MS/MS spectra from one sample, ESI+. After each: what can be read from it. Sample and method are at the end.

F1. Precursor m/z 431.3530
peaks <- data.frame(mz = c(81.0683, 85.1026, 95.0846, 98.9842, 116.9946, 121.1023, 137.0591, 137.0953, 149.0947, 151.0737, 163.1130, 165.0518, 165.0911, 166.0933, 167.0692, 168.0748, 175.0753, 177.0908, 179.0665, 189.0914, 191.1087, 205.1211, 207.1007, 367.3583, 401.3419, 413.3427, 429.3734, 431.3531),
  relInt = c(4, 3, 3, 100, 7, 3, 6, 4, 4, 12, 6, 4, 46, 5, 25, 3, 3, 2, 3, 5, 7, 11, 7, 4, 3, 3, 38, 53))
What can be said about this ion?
Best ion formula, uncertain: C28H47O3+. A better scan would help confirm this. Much of the strong signal is not assigned to this ion. Retention time: 8.3 min.

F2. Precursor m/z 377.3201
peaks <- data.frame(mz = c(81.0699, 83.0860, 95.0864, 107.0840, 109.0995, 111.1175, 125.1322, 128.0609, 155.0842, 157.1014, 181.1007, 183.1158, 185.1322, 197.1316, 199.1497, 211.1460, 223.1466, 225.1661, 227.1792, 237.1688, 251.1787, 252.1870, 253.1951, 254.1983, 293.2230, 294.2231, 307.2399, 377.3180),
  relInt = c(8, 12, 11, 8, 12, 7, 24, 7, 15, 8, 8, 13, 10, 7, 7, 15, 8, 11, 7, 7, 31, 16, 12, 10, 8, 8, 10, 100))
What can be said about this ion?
The ion is C28H41+. Retention time: 8.4 min.

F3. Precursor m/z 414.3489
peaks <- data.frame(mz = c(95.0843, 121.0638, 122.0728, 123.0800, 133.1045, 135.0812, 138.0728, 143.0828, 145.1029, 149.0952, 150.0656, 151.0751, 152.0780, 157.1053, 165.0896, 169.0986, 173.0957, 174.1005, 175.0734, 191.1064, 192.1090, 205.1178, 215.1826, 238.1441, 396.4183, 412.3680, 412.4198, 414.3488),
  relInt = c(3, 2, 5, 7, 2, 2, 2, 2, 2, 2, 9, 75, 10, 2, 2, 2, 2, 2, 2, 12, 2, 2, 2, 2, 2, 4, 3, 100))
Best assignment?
Low-mass fragments fit 150.0656 C7H8N3O+, 123.0800 C8H11O+. Candidate ion formulas, none certain: C24H49NO2P+ (44% of fragment height). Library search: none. Retention time: 8.4 min.

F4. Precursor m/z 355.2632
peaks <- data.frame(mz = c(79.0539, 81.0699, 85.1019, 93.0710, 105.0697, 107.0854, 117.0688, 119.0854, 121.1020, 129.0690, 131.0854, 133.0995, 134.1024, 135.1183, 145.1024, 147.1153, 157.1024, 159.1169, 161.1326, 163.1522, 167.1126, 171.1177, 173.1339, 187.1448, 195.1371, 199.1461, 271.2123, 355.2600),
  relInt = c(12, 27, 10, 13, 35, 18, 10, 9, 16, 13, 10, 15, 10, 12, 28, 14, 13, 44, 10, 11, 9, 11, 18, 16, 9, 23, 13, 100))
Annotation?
Low-mass fragments fit 161.1326 C12H17+, 159.1169 C12H15+, 131.0854 C10H11+, 119.0854 C9H11+, 107.0854 C8H11+, 105.0697 C8H9+, 81.0699 C6H9+, 79.0539 C6H7+. No formula scored well. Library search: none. Retention time: 8.4 min.

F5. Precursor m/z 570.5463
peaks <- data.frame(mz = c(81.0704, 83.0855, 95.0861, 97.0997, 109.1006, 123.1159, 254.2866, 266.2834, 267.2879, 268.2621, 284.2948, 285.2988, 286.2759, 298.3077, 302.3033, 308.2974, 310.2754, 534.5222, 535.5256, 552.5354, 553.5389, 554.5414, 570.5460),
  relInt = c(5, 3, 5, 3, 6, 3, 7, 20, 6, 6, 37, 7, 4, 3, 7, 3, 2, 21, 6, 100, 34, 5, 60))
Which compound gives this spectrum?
A weak lead: Cer 35:0;O3, C35H71NO4, [M+H]+. (p = 0.52). Retention time: 8.4 min.
Annotated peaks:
- 570.5460 C35H72NO4+ precursor
- 552.5354 C35H70NO3+
- 284.2948 C18H38NO+
- 266.2834 C18H36N+
- 109.1006 C8H13+
- 95.0861 C7H11+
- 81.0704 C6H9+

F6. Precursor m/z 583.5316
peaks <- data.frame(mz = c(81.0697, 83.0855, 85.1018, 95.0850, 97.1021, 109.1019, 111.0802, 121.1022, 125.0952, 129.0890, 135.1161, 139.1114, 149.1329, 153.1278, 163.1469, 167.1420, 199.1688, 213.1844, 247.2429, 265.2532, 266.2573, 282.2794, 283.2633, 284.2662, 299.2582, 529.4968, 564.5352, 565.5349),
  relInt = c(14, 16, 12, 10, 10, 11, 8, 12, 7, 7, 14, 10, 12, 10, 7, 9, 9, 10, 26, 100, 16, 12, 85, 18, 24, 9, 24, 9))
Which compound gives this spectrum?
Best ion formula, uncertain: C36H71O5+. A better scan would help confirm this. (p = 0.83). Retention time: 8.5 min.
Annotated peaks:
- 529.4968 C36H65O2+
- 299.2582 C18H35O3+
- 283.2633 C18H35O2+
- 265.2532 C18H33O+
- 247.2429 C18H31+
- 213.1844 C13H25O2+
- 199.1688 C12H23O2+
- 167.1420 C11H19O+
- 153.1278 C10H17O+
- 149.1329 C11H17+
- 139.1114 C9H15O+
- 135.1161 C10H15+
- 125.0952 C8H13O+
- 111.0802 C7H11O+
- 109.1019 C8H13+
- 95.0850 C7H11+
- 85.1018 C6H13+
- 83.0855 C6H11+
- 81.0697 C6H9+

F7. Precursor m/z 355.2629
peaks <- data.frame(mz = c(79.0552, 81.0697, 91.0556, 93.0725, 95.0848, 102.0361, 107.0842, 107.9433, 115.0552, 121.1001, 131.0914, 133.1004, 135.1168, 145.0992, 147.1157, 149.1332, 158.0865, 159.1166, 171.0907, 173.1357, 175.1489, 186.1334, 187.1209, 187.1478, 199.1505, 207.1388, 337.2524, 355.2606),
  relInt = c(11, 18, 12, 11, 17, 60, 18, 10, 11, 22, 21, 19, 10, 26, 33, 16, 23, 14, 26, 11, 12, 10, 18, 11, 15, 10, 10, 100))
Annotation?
Precursor loses H2O to 337.2524. Low-mass fragments fit 159.1166 C12H15+, 135.1168 C10H15+, 81.0697 C6H9+. No formula scored well. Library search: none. Retention time: 8.5 min.

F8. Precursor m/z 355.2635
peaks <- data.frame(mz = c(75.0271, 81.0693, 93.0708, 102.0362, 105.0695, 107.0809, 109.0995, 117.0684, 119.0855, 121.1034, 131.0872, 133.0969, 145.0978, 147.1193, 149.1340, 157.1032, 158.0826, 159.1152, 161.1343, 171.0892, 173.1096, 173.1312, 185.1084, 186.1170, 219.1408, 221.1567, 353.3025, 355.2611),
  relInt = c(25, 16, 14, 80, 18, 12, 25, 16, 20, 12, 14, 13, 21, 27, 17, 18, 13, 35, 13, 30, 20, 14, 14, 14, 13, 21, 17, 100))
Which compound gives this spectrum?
Best ion formula, uncertain: C24H35O2+. A better scan would help confirm this. Retention time: 8.5 min.

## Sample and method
Organism: Homo sapiens
Mass spectrometer: maXis
Study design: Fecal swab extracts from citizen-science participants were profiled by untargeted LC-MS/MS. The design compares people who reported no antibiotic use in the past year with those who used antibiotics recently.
Extract: 90% ethanol
Material: feces (swab extract)
Method: RP C18 LC-MS/MS positive, maXis qTOF
Project: AMG 500 antibiotics 09222016
Repository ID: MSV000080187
